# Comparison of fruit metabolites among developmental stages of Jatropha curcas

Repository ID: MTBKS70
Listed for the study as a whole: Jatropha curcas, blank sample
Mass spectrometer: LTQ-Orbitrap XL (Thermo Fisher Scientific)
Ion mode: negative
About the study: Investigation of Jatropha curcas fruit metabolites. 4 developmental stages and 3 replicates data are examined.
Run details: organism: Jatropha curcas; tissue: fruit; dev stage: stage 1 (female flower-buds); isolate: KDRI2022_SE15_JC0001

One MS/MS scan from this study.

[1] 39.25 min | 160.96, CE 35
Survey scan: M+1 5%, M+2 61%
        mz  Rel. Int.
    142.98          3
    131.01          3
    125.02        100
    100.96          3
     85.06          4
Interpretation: Best ion formula, uncertain: C6H3Cl2O-. Possibly formed in the source.
